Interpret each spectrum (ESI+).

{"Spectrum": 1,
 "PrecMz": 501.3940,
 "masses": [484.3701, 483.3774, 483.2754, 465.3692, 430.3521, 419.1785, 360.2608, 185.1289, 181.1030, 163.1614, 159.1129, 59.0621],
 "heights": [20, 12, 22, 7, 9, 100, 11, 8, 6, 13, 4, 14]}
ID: Ion formula probably C32H53O4+. A better scan would help confirm this. Retention 1.2 min.

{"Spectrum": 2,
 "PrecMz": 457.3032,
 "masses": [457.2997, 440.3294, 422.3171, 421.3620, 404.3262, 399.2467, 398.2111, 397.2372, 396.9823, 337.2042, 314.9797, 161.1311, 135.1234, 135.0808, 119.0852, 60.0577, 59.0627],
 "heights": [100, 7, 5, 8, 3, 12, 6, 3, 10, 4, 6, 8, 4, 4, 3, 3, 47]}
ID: Small ions: 135.0808 C9H11O+, 119.0852 C9H11+. No confident formula. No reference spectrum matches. Retention 1.2 min.

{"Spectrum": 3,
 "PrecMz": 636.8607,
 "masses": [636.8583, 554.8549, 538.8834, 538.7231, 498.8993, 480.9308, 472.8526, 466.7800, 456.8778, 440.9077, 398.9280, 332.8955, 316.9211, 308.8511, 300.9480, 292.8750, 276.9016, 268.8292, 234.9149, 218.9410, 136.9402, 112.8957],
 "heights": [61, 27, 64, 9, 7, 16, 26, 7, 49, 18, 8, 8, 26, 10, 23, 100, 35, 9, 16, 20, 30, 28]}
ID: Likely inorganic or metal-containing ion. Retention 0.4 min.

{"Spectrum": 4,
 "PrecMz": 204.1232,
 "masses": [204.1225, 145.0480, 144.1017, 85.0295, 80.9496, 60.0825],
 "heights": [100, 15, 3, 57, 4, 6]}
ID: Ion formula C9H18NO4+; adduct and structure open. A better scan would help confirm this. Retention 0.4 min.

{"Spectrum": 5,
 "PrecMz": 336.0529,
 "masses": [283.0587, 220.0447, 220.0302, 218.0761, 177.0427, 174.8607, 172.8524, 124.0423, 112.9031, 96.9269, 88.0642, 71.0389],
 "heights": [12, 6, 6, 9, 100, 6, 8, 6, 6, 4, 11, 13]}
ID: Likely metal adduct ion. Retention 0.4 min.

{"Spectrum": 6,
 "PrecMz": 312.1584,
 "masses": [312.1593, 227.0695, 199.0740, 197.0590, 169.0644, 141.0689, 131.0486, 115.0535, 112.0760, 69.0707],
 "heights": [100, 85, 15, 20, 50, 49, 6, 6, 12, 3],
 "assignment": ["C19H22NO3+ precursor", "C14H11O3+ (loss of C5H11N)", "", "C13H9O2+", "C12H9O+", "C11H9+", "C9H7O+", "C9H7+", "C6H10NO+", "C5H9+"]}
ID: [M+H]+ of C19H21NO3, probably Piperettine, O=C(C=CC=CC=Cc1ccc2c(c1)OCO2)N1CCCCC1. Class: Benzodioxoles. Retention 0.8 min.
Possible structures for C19H21NO3 [M+H]+ (probability): Piperettine, O=C(C=CC=CC=Cc1ccc2c(c1)OCO2)N1CCCCC1 (71%); none of these (29%)

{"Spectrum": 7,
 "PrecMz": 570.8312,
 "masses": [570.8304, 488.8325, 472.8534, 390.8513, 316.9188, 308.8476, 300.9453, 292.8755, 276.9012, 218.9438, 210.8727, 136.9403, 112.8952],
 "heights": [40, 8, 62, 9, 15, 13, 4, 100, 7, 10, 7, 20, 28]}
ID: Likely inorganic or metal-containing ion. Retention 0.5 min.

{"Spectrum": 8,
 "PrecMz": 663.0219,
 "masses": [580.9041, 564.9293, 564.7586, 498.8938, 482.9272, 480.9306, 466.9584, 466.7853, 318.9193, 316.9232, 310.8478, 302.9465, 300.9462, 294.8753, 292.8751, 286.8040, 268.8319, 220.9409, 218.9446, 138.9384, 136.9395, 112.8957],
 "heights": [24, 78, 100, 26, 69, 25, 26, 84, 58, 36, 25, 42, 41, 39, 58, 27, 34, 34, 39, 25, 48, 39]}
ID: Likely inorganic or metal-containing ion. Retention 0.4 min.

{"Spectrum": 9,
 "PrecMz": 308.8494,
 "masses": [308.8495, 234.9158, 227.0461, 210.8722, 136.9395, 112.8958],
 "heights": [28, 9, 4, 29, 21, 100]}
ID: Likely inorganic or metal-containing ion. Retention 0.5 min.

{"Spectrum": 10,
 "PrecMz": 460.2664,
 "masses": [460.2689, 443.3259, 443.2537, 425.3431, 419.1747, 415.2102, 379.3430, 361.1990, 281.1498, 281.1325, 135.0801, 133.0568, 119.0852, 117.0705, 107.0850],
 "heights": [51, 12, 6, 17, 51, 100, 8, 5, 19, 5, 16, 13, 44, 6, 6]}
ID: Losses from the precursor: C2H7N to 415.2102. Small ions: 119.0852 C9H11+, 117.0705 C9H9+, 107.0850 C8H11+. No confident formula. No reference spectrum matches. Retention 1.1 min.

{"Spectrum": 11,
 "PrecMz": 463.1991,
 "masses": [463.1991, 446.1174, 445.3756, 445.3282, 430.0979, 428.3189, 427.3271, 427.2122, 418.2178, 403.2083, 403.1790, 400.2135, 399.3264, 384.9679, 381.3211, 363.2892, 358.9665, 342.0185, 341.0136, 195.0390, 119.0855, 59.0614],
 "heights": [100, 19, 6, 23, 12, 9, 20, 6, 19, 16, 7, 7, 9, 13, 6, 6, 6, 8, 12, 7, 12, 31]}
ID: Losses from the precursor: C2H4O2 to 403.1790. Small ions: 119.0855 C9H11+, 59.0614 C2H7N2+. No confident formula. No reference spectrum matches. Retention 0.9 min.

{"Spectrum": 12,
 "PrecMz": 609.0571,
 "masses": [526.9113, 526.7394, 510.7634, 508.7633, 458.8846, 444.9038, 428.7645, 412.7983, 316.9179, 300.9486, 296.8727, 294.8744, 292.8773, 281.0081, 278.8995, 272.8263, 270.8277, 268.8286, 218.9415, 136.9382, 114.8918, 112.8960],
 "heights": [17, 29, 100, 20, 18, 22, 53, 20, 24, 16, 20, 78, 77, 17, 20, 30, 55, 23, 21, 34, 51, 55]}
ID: Likely inorganic or metal-containing ion. Retention 0.4 min.

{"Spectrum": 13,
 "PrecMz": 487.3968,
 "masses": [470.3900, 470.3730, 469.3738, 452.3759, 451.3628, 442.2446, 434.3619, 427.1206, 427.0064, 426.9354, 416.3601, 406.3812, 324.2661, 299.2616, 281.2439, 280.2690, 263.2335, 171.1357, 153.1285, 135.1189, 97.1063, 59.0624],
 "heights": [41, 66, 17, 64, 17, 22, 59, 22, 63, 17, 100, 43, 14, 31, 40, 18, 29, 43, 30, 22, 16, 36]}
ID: Ion formula probably C28H55O6+. A better scan would help confirm this. Retention 1.2 min.

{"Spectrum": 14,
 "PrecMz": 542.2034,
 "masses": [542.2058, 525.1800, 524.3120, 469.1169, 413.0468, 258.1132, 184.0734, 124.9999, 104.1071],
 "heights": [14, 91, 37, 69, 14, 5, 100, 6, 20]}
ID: Small ions: 104.1071 C5H14NO+. Ranked ion formulas (unconfirmed): C32H29N3NaO4+, score 0.17; C28H33ClN3O6+, score 0.11. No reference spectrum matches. Retention 1.1 min.

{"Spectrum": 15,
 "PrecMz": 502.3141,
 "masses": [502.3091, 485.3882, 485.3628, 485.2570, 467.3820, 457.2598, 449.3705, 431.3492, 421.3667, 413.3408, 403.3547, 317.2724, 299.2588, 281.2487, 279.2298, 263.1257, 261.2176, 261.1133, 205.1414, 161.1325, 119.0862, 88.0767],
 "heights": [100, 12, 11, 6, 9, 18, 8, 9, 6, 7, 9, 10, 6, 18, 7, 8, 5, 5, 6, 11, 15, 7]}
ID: Small ions: 161.1325 C12H17+, 119.0862 C9H11+, 88.0767 C4H10NO+. No confident formula. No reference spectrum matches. Retention 1.0 min.

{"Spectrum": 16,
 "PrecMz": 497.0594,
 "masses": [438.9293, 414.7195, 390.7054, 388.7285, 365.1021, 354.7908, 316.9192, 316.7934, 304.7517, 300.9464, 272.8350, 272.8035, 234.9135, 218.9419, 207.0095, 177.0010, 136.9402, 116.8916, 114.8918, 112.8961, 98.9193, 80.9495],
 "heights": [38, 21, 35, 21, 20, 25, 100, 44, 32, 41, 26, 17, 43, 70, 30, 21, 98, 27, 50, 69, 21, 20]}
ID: Likely inorganic or metal-containing ion. A better scan would help confirm this. Retention 0.4 min.

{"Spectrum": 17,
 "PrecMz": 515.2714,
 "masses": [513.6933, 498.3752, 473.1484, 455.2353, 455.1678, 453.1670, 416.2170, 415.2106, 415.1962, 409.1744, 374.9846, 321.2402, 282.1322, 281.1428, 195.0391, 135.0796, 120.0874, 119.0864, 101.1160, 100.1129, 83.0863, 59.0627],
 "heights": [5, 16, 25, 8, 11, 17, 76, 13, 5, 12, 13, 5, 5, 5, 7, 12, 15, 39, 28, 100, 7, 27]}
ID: Small ions: 119.0864 C9H11+, 100.1129 C6H14N+, 83.0863 C6H11+. No confident formula. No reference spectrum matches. Retention 0.9 min.

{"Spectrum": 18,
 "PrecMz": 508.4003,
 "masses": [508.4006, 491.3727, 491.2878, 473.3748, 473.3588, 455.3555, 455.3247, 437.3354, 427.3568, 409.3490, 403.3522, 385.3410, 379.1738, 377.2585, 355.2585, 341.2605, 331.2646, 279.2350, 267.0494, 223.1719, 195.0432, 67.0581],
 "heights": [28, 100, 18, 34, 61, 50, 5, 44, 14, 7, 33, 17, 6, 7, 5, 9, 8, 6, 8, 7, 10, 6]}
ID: Ion formula probably C30H54NO5+. Retention 1.1 min.

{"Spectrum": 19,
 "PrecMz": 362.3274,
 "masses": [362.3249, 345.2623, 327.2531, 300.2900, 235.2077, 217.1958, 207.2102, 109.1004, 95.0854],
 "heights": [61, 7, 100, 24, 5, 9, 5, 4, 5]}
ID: Ion formula probably C20H44NO4+. Much of the strong signal is not assigned to this ion. Retention 1.1 min.

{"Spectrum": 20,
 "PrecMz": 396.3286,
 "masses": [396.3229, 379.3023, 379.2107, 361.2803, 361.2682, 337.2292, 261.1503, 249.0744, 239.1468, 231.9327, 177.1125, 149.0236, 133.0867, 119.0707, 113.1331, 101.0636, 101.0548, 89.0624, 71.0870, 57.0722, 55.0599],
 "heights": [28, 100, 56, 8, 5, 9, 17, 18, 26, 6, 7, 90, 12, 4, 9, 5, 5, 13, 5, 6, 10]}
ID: Losses from the precursor: NH3 to 379.3023. Small ions: 133.0867 C6H13O3+, 113.1331 C8H17+. No confident formula. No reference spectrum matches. Retention 1.3 min.

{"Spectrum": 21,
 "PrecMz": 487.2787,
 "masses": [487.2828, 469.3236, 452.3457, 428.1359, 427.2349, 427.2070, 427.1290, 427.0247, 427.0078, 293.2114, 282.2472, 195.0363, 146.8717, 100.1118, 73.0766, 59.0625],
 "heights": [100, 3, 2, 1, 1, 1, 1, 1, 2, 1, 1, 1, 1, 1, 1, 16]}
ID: Small ions: 100.1118 C6H14N+, 73.0766 C3H9N2+. No confident formula. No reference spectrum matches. Retention 0.9 min.

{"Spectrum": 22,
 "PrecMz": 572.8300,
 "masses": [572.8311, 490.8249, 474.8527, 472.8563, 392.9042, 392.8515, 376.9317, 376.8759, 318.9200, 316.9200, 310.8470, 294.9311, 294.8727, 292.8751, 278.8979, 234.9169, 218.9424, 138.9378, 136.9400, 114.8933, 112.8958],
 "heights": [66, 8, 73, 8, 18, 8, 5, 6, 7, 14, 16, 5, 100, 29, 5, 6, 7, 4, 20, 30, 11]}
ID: Likely inorganic or metal-containing ion. Retention 0.4 min.

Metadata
Organism: Homo sapiens
Run details: clinical group: healthy control; material: fasted plasma; method: positive mode QTOF
Dataset: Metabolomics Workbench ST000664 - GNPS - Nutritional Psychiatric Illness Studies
